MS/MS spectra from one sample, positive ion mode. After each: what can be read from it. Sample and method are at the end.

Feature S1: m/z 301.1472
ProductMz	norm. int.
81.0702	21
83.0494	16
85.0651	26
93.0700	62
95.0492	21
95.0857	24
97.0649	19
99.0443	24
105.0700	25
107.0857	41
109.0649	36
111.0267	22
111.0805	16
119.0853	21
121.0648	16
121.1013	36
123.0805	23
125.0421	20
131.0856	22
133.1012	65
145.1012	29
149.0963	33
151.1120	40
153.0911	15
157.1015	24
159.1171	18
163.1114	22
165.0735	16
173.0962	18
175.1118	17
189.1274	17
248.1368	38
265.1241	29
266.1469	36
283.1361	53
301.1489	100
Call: Formula candidates: C15H25O4S+, score 0.86. Under C15H25O4S+: fragment formulas: 283.1361 C15H23O3S+, 189.1274 C13H17O+, 175.1118 C12H15O+, 173.0962 C12H13O+, 165.0735 C10H13S+, 163.1114 C11H15O+, 159.1171 C12H15+, 157.1015 C12H13+, 153.0911 C9H13O2+, 151.1120 C10H15O+, 149.0963 C10H13O+, 145.1012 C11H13+, 133.1012 C10H13+, 131.0856 C10H11+, 125.0421 C7H9S+, 123.0805 C8H11O+, 121.0648 C8H9O+, 119.0853 C9H11+, 111.0805 C7H11O+, 111.0267 C6H7S+, 109.0649 C7H9O+, 107.0857 C8H11+, 105.0700 C8H9+, 99.0443 C5H7O2+, 97.0649 C6H9O+, 95.0857 C7H11+, 95.0492 C6H7O+, 93.0700 C7H9+, 85.0651 C5H9O+, 83.0494 C5H7O+, 81.0702 C6H9+. Precursor loses H2O to 283.1361. Retention time: 269 s.

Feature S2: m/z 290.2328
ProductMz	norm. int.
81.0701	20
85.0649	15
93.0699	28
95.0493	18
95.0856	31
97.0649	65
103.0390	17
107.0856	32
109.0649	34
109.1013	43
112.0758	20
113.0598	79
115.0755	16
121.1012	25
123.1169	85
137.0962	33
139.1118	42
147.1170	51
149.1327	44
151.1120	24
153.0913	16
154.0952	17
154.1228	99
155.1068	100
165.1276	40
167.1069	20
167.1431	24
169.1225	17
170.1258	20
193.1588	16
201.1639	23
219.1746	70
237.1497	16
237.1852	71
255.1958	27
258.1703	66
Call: Tentative composition C15H32NO4+. Retention time: 275 s.
Peak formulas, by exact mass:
  81.0701 C6H9+
  85.0649 C5H9O+
  93.0699 C7H9+
  95.0493 C6H7O+
  95.0856 C7H11+
  97.0649 C6H9O+
  103.0390 C4H7O3+
  107.0856 C8H11+
  109.0649 C7H9O+
  109.1013 C8H13+
  113.0598 C6H9O2+
  115.0755 C6H11O2+
  123.1169 C9H15+
  137.0962 C9H13O+
  139.1118 C9H15O+
  147.1170 C11H15+
  149.1327 C11H17+
  151.1120 C10H15O+
  153.0913 C9H13O2+
  154.1228 C9H16NO+
  155.1068 C9H15O2+
  193.1588 C13H21O+ (C2H11NO3 lost)
  201.1639 C15H21+ (H11NO4 lost)
  219.1746 C15H23O+ (H9NO3 lost)
  237.1852 C15H25O2+ (2 H2O + NH3 lost)
  255.1958 C15H27O3+ (H2O + NH3 lost)

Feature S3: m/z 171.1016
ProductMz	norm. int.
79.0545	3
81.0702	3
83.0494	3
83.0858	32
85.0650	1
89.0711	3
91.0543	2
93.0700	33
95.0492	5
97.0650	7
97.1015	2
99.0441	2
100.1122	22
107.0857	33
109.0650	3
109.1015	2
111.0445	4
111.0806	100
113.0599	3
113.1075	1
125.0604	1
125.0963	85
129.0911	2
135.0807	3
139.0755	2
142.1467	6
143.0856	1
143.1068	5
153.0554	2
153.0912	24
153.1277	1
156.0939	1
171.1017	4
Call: C9H15O3+; most likely C9H14O3 as [M+H]+. No structure assigned. Likely class: Lactones. Retention time: 267 s.
Peak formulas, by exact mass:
  83.0858 C6H11+ (C3H4O3 lost)
  93.0700 C7H9+ (C2H6O3 lost)
  95.0492 C6H7O+ (C3H8O2 lost)
  97.0650 C6H9O+ (C3H6O2 lost)
  107.0857 C8H11+ (CH2O2 + H2O lost)
  111.0445 C6H7O2+ (C3H8O lost)
  111.0806 C7H11O+ (C2H4O2 lost)
  125.0963 C8H13O+ (CH2O2 lost)
  143.1068 C8H15O2+ (CO lost)
  153.0912 C9H13O2+ (H2O lost)
  171.1017 C9H15O3+ (precursor)

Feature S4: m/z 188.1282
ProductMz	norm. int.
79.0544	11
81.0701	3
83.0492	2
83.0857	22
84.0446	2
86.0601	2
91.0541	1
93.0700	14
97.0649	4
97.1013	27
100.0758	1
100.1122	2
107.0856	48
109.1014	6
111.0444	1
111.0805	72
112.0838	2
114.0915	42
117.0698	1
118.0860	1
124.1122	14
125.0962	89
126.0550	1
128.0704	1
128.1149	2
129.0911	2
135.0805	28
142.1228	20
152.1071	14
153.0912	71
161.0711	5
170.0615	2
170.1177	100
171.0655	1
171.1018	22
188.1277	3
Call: [M+H]+ of C9H17NO3; best candidate, uncertain: 9-amino-9-oxononanoic acid, NC(=O)CCCCCCCC(=O)O. Likely class: Fatty Acyls. Retention time: 252 s.
Ranked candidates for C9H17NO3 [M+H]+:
  9-amino-9-oxononanoic acid, NC(=O)CCCCCCCC(=O)O: 0.51
  8-amino-7-oxononanoic acid, CC(N)C(=O)CCCCCC(=O)O: 0.07
  8-amino-2-methyl-8-oxooctanoic acid, CC(CCCCCC(N)=O)C(=O)O: 0.05
  none of these: 0.37
Peak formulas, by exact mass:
  79.0544 C6H7+
  83.0857 C6H11+
  93.0700 C7H9+ (C2H9NO3 lost)
  97.1013 C7H13+ (C2H5NO3 lost)
  107.0856 C8H11+ (CH7NO3 lost)
  109.1014 C8H13+ (CH5NO3 lost)
  111.0805 C7H11O+ (C2H7NO2 lost)
  114.0915 C6H12NO+ (C3H6O2 lost)
  124.1122 C8H14N+ (CH2O2 + H2O lost)
  125.0962 C8H13O+ (CH5NO2 lost)
  135.0805 C9H11O+ (2 H2O + NH3 lost)
  142.1228 C8H16NO+ (CH2O2 lost)
  152.1071 C9H14NO+ (2 H2O lost)
  153.0912 C9H13O2+ (H2O + NH3 lost)
  170.1177 C9H16NO2+ (H2O lost)
  171.1018 C9H15O3+ (NH3 lost)
  188.1277 C9H18NO3+ (precursor)

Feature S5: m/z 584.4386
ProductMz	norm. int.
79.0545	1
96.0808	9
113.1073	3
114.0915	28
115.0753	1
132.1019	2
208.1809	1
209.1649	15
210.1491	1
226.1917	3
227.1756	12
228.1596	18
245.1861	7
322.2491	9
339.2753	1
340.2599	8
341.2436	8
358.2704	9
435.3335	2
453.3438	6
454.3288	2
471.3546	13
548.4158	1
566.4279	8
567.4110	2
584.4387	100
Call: Likely NCCCCCC(=O)NCCCCCC(=O)NCCCCCC(=O)NCCCCCC(=O)NCCCCCC(=O)O (C30H57N5O6, [M+H]+). Likely class: Fatty Acyls. Retention time: 256 s.
Ranked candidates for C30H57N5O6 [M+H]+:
  NCCCCCC(=O)NCCCCCC(=O)NCCCCCC(=O)NCCCCCC(=O)NCCCCCC(=O)O: 0.80
  none of these: 0.20
Peak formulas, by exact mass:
  96.0808 C6H10N+
  113.1073 C6H13N2+
  114.0915 C6H12NO+ (piece *C(=O)CCCCCN)
  132.1019 C6H14NO2+ (piece *NCCCCCC(=O)O)
  209.1649 C12H21N2O+
  226.1917 C12H24N3O+
  227.1756 C12H23N2O2+ (piece *C(=O)CCCCCNC(=O)CCCCCN)
  228.1596 C12H22NO3+ (piece *CCCCCC(=O)NCCCCCC(=O)O)
  245.1861 C12H25N2O3+ (piece *NCCCCCC(=O)NCCCCCC(=O)O)
  322.2491 C18H32N3O2+
  340.2599 C18H34N3O3+ (piece *C(=O)CCCCCNC(=O)CCCCCNC(=O)CCCCCN)
  341.2436 C18H33N2O4+ (piece *CCCCCC(=O)NCCCCCC(=O)NCCCCCC(=O)O)
  358.2704 C18H36N3O4+ (piece *NCCCCCC(=O)NCCCCCC(=O)NCCCCCC(=O)O)
  435.3335 C24H43N4O3+
  453.3438 C24H45N4O4+ (piece *C(=O)CCCCCNC(=O)CCCCCNC(=O)CCCCCNC(=O)CCCCCN)
  454.3288 C24H44N3O5+ (piece *CCCCCC(=O)NCCCCCC(=O)NCCCCCC(=O)NCCCCCC(=O)O)
  471.3546 C24H47N4O5+ (piece *NCCCCCC(=O)NCCCCCC(=O)NCCCCCC(=O)NCCCCCC(=O)O)
  566.4279 C30H56N5O5+ (H2O lost)
  567.4110 C30H55N4O6+ (NH3 lost)
  584.4387 C30H58N5O6+ (precursor)

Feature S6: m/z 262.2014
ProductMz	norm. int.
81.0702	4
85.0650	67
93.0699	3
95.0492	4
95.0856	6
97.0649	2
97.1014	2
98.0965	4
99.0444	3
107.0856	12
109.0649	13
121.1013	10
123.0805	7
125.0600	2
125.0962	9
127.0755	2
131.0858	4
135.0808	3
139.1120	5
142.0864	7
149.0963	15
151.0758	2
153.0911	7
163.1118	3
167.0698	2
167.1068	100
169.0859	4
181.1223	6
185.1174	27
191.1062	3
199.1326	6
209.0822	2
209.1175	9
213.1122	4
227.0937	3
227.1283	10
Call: C13H28NO4+; most likely C13H24O4 as [M+NH4]+. No structure assigned. Retention time: 250 s.
Peak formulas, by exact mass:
  85.0650 C5H9O+
  95.0856 C7H11+
  107.0856 C8H11+
  109.0649 C7H9O+
  123.0805 C8H11O+
  125.0962 C8H13O+
  139.1120 C9H15O+
  149.0963 C10H13O+
  167.1068 C10H15O2+ (C3H13NO2 lost)
  181.1223 C11H17O2+ (C2H11NO2 lost)
  185.1174 C10H17O3+ (C3H11NO lost)
  199.1326 C11H19O3+ (C2H9NO lost)

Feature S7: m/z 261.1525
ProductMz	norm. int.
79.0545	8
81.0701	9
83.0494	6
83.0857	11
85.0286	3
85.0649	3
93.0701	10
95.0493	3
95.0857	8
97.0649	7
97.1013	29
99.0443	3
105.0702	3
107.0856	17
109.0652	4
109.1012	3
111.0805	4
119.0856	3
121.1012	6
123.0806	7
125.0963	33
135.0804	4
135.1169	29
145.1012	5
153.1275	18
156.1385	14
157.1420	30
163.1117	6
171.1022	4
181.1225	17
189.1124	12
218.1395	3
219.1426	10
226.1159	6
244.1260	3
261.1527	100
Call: Precursor loses H2O + NH3 to 226.1159, C2H2O to 219.1426. Fragments with one fitting formula: 171.1022 C9H15O3+, 153.1275 C10H17O+, 125.0963 C8H13O+, 111.0805 C7H11O+, 109.1012 C8H13+, 99.0443 C5H7O2+, 97.1013 C7H13+, 97.0649 C6H9O+, 95.0857 C7H11+, 85.0649 C5H9O+, 85.0286 C4H5O2+, 83.0857 C6H11+, 83.0494 C5H7O+, 81.0701 C6H9+. Retention time: 238 s.

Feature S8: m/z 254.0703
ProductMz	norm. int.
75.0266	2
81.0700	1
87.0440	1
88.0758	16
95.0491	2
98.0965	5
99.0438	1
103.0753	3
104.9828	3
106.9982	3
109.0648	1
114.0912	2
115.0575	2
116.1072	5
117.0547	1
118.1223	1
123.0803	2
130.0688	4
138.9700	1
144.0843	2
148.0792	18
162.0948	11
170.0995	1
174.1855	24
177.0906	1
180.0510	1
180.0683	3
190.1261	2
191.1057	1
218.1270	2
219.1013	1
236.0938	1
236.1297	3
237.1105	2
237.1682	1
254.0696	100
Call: Fragments with one fitting formula: 123.0803 C8H11O+, 118.1223 C6H16NO+, 117.0547 C5H9O3+, 116.1072 C6H14NO+, 114.0912 C6H12NO+, 109.0648 C7H9O+, 103.0753 C5H11O2+, 99.0438 C5H7O2+, 98.0965 C6H12N+, 95.0491 C6H7O+, 88.0758 C4H10NO+, 87.0440 C4H7O2+. Retention time: 234 s.

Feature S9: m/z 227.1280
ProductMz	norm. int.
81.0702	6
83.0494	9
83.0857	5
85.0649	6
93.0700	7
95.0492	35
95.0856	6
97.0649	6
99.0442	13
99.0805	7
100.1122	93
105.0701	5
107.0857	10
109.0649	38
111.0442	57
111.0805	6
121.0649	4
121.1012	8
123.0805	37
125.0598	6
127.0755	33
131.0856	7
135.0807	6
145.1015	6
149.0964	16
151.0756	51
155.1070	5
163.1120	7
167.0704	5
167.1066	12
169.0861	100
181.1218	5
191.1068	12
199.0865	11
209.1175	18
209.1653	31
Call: C12H19O4+; most likely C12H18O4 as [M+H]+. No structure assigned. Retention time: 236 s.
Peak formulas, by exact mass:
  81.0702 C6H9+
  83.0494 C5H7O+
  83.0857 C6H11+
  85.0649 C5H9O+
  93.0700 C7H9+
  95.0492 C6H7O+
  95.0856 C7H11+
  97.0649 C6H9O+
  99.0442 C5H7O2+
  99.0805 C6H11O+
  105.0701 C8H9+
  107.0857 C8H11+
  109.0649 C7H9O+
  111.0442 C6H7O2+
  111.0805 C7H11O+
  121.0649 C8H9O+
  123.0805 C8H11O+
  125.0598 C7H9O2+
  127.0755 C7H11O2+
  131.0856 C10H11+ (C2H8O4 lost)
  135.0807 C9H11O+ (C3H8O3 lost)
  145.1015 C11H13+ (CH6O4 lost)
  149.0964 C10H13O+ (C2H6O3 lost)
  151.0756 C9H11O2+ (C3H8O2 lost)
  155.1070 C9H15O2+ (C3H4O2 lost)
  163.1120 C11H15O+ (CH2O2 + H2O lost)
  167.0704 C9H11O3+ (C3H8O lost)
  167.1066 C10H15O2+ (C2H4O2 lost)
  169.0861 C9H13O3+ (C3H6O lost)
  181.1218 C11H17O2+ (CH2O2 lost)
  191.1068 C12H15O2+ (2 H2O lost)
  209.1175 C12H17O3+ (H2O lost)

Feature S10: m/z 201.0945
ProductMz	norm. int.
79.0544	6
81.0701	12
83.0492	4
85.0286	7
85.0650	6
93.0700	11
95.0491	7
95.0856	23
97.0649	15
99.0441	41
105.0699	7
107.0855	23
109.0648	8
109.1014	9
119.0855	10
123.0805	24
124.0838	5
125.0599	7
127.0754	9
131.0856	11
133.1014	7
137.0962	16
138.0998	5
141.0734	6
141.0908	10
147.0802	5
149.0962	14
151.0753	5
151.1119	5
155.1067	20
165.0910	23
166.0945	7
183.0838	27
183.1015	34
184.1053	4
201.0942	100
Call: C10H17O2S+; most likely C10H16O2S as [M+H]+. No structure assigned. Retention time: 245 s.
Peak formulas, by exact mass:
  79.0544 C6H7+
  81.0701 C6H9+
  83.0492 C5H7O+
  85.0286 C4H5O2+
  85.0650 C5H9O+
  93.0700 C7H9+
  95.0491 C6H7O+
  95.0856 C7H11+
  97.0649 C6H9O+
  99.0441 C5H7O2+
  105.0699 C8H9+ (C2H8O2S lost)
  107.0855 C8H11+ (C2H6O2S lost)
  109.0648 C7H9O+ (C3H8OS lost)
  109.1014 C8H13+ (C2H4O2S lost)
  119.0855 C9H11+ (CH6O2S lost)
  123.0805 C8H11O+ (C2H6OS lost)
  125.0599 C7H9O2+ (C3H8S lost)
  127.0754 C7H11O2+ (C3H6S lost)
  131.0856 C10H11+ (H6O2S lost)
  133.1014 C10H13+ (H4O2S lost)
  137.0962 C9H13O+ (CH4OS lost)
  141.0734 C8H13S+ (C2H4O2 lost)
  141.0908 C8H13O2+ (C2H4S lost)
  147.0802 C10H11O+ (H6OS lost)
  149.0962 C10H13O+ (H4OS lost)
  151.0753 C9H11O2+ (CH6S lost)
  151.1119 C10H15O+ (H2OS lost)
  155.1067 C9H15O2+ (CH2S lost)
  165.0910 C10H13O2+ (H4S lost)
  183.0838 C10H15OS+ (H2O lost)
  201.0942 C10H17O2S+ (precursor)

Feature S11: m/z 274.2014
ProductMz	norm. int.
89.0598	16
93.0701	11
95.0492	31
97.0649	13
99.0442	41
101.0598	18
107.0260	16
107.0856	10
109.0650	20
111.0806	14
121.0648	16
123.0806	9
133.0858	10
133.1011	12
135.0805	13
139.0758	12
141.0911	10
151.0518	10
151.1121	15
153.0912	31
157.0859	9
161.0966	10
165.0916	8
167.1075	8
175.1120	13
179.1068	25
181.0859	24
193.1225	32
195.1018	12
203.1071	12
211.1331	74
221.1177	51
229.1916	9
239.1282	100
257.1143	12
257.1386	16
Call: Ion formula C14H28NO4+; adduct and structure open. Retention time: 251 s.
Peak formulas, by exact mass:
  93.0701 C7H9+
  95.0492 C6H7O+
  97.0649 C6H9O+
  99.0442 C5H7O2+
  101.0598 C5H9O2+
  107.0856 C8H11+
  109.0650 C7H9O+
  111.0806 C7H11O+
  121.0648 C8H9O+
  123.0806 C8H11O+
  133.1011 C10H13+
  135.0805 C9H11O+
  139.0758 C8H11O2+
  141.0911 C8H13O2+
  157.0859 C8H13O3+
  161.0966 C11H13O+
  175.1120 C12H15O+ (C2H13NO3 lost)
  179.1068 C11H15O2+ (C3H13NO2 lost)
  193.1225 C12H17O2+ (C2H11NO2 lost)
  211.1331 C12H19O3+ (C2H9NO lost)

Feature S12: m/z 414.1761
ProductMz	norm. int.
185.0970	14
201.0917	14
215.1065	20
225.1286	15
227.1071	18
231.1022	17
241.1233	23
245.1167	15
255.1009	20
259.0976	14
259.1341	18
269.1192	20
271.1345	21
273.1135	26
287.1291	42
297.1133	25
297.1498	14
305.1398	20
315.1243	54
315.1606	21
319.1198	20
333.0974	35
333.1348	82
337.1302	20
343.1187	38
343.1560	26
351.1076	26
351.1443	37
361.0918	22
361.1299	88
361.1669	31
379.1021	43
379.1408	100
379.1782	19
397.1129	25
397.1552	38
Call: C19H28NO9+; most likely C19H24O9 as [M+NH4]+. No structure assigned. Retention time: 236 s.

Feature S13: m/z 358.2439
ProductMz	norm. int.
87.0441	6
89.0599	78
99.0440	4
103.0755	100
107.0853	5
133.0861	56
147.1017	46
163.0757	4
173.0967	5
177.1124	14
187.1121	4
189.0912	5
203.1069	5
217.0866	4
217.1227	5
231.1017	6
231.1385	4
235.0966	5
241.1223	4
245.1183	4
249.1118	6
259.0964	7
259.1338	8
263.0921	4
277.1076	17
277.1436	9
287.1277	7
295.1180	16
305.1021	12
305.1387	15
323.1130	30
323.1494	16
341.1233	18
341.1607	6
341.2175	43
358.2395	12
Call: [M+NH4]+ of C15H32O8; a weak lead is COCCOCCOCCOCCOCCOCCOCCO or something close to it. Likely class: Organooxygen compounds. Retention time: 242 s.
Ranked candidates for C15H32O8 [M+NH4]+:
  COCCOCCOCCOCCOCCOCCOCCO: 0.40
  none of these: 0.60
Peak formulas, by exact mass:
  87.0441 C4H7O2+
  89.0599 C4H9O2+
  103.0755 C5H11O2+
  107.0853 C8H11+
  133.0861 C6H13O3+
  147.1017 C7H15O3+
  163.0757 C10H11O2+
  173.0967 C12H13O+
  177.1124 C8H17O4+
  189.0912 C12H13O2+
  341.2175 C15H33O8+ (NH3 lost)

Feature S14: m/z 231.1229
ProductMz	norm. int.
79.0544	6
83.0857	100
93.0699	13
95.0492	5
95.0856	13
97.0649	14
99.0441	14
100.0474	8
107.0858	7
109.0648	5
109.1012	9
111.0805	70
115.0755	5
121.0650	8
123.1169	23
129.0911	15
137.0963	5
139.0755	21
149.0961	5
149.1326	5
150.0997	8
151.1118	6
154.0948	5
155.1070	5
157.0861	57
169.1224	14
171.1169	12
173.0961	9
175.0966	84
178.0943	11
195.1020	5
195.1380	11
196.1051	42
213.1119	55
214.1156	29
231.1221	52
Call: A weak lead: MG 8:1;O2, C11H20O6, [M+H-H2O]+. Retention time: 256 s.
Peak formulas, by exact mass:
  79.0544 C6H7+
  83.0857 C6H11+
  93.0699 C7H9+
  95.0492 C6H7O+
  95.0856 C7H11+
  97.0649 C6H9O+
  99.0441 C5H7O2+
  107.0858 C8H11+
  109.0648 C7H9O+
  109.1012 C8H13+
  111.0805 C7H11O+
  115.0755 C6H11O2+
  121.0650 C8H9O+
  123.1169 C9H15+
  129.0911 C7H13O2+
  137.0963 C9H13O+ (C2H6O4 lost)
  139.0755 C8H11O2+ (C3H8O3 lost)
  149.0961 C10H13O+ (CH6O4 lost)
  151.1118 C10H15O+ (CH4O4 lost)
  155.1070 C9H15O2+ (C2H4O3 lost)
  157.0861 C8H13O3+ (C3H6O2 lost)
  169.1224 C10H17O2+ (CH2O3 lost)
  175.0966 C8H15O4+ (C3H4O lost)
  195.1020 C11H15O3+ (2 H2O lost)
  213.1119 C11H17O4+ (H2O lost)
  231.1221 C11H19O5+ (precursor)

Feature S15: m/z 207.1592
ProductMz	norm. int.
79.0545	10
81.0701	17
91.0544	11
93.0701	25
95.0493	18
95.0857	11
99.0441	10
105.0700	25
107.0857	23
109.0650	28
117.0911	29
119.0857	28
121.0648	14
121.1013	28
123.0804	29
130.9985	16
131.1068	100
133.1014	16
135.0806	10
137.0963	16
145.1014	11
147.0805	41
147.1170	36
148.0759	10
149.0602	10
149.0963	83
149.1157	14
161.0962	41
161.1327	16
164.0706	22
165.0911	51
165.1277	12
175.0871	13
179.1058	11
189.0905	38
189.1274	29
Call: C10H23O4+; most likely C10H22O4 as [M+H]+. No structure assigned. Retention time: 268 s.

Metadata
Source given for the study: environmental samples
MS platform: Q Exactive
Study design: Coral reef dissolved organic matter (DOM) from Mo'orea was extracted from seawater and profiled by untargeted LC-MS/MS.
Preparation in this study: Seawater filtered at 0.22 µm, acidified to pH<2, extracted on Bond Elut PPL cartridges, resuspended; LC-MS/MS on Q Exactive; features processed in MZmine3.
Setting: coral reef, Mo'orea
Material: seawater DOM (PPL extract)
Method: Q Exactive LC-MS/MS, PPL extract
Project: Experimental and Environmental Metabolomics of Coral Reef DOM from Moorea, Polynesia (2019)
